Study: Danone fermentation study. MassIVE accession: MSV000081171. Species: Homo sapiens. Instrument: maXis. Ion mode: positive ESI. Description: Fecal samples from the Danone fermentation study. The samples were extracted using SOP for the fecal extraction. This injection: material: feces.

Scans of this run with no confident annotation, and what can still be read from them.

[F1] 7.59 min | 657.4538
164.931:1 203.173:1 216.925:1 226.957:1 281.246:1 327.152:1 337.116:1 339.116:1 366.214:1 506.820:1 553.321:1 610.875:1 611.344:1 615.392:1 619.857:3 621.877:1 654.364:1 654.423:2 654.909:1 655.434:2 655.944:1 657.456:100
Tentative composition C34H66NaO10+. This ion alone may not settle the call.

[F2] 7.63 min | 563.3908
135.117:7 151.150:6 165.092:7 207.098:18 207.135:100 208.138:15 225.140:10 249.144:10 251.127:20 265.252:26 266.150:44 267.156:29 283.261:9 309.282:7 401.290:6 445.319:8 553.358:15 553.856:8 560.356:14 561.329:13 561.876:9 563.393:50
By mass alone: 165.092 C10H13O2+, 135.117 C10H15+.

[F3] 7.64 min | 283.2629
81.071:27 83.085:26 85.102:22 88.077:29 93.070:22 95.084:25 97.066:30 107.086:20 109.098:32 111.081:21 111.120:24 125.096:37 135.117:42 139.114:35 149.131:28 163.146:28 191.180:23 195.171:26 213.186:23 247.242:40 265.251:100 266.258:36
The ion is C18H35O2+. This scan alone may not settle the call.

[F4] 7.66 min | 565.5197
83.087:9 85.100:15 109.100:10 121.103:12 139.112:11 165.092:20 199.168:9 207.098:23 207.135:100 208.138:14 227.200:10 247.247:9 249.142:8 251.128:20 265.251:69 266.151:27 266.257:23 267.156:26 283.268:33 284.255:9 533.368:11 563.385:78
Tentative composition C36H69O4+.

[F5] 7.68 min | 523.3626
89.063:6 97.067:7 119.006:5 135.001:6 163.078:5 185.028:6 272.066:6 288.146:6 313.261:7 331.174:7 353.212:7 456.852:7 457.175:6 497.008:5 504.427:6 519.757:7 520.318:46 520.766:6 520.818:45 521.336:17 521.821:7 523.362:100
Tentative composition C30H51O7+. This scan alone may not settle the call.

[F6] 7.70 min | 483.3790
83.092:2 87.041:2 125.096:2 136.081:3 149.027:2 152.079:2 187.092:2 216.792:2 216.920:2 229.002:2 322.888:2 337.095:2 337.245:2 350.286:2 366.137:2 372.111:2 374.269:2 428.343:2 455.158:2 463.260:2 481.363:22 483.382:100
Tentative composition C30H52NaO3+. This scan alone may not settle the call.

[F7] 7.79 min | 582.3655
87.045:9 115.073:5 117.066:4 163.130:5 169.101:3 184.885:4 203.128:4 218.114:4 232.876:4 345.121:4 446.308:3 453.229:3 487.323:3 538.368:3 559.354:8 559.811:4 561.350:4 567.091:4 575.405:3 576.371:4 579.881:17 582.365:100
By mass alone: 169.101 C13H13+, 87.045 C4H7O2+.

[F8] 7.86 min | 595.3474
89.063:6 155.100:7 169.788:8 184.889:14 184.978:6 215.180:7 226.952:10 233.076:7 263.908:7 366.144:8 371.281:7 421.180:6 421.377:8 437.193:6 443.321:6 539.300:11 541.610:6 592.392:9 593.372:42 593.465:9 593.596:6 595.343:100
Tentative composition C30H52NaO10+. This ion alone may not settle the call.

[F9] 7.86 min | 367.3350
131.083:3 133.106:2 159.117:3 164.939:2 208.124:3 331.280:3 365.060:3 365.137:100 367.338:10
The ion is C27H43+. This scan alone may not settle the call. Much of the strong signal is not assigned to this ion.

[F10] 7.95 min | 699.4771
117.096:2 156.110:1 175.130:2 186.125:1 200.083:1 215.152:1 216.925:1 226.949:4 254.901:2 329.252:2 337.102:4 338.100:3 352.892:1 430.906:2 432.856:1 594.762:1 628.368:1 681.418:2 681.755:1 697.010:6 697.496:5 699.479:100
Tentative composition C40H68NaO8+. This ion alone may not settle the call.

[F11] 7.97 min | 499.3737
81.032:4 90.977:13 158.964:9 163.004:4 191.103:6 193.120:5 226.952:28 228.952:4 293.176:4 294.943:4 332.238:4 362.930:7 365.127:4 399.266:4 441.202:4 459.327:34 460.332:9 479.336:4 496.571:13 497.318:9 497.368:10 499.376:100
Tentative composition C30H52NaO4+. This scan alone may not settle the call.

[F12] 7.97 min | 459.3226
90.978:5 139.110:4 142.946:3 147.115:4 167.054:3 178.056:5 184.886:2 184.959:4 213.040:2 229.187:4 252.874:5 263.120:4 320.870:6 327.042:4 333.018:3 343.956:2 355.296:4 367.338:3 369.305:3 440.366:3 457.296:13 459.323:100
Tentative composition C30H44NaO2+. This ion alone may not settle the call.

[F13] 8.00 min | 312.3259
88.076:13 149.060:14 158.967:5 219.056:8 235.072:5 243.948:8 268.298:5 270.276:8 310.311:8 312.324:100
Tentative composition C20H42NO+.

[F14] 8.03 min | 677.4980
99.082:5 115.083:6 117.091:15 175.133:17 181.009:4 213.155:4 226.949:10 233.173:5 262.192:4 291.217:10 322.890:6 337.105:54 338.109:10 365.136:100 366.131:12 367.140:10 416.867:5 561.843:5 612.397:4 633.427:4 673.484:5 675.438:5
Tentative composition C40H69O8+. This scan alone may not settle the call.

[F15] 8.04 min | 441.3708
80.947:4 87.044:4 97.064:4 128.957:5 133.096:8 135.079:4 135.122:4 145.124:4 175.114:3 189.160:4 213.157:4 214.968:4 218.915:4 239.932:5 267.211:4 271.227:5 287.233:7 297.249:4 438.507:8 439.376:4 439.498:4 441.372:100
Tentative composition C30H49O2+. This scan alone may not settle the call.

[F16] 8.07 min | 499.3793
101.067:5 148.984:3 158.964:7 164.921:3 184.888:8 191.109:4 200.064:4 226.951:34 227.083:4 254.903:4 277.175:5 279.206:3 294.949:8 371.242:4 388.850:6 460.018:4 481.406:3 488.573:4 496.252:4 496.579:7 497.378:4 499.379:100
Tentative composition C32H51O4+. This scan alone may not settle the call.

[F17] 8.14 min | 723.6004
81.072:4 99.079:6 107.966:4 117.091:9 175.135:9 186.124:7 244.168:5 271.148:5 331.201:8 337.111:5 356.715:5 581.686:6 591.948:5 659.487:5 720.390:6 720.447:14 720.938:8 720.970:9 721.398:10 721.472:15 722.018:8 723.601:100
Tentative composition C44H80N2NaO4+. This ion alone may not settle the call.

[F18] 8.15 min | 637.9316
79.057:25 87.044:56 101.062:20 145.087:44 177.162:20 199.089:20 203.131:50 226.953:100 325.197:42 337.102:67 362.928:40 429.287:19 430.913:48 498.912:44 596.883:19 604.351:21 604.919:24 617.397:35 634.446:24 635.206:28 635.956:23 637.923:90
By mass alone: 145.087 C7H13O3+, 87.044 C4H7O2+.

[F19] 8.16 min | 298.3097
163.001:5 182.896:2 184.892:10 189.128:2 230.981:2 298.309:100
The ion is C19H40NO+.

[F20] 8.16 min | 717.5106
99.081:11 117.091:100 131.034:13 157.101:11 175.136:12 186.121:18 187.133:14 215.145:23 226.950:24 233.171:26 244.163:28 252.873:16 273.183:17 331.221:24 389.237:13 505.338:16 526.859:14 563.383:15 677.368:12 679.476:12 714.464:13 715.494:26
By mass alone: 157.101 C12H13+, 117.091 C6H13O2+.

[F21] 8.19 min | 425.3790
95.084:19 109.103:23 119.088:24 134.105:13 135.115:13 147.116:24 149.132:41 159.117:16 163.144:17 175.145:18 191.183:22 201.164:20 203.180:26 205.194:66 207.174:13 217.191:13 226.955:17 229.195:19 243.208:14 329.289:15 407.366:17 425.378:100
The ion is C30H49O+.

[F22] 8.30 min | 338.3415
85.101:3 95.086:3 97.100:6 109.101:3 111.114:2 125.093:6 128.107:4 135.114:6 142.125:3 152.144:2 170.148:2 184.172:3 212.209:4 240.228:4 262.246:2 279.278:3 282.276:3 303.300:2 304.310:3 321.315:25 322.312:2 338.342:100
A weak lead: FA 22:1 amide, C22H43NO, [M+H]+.
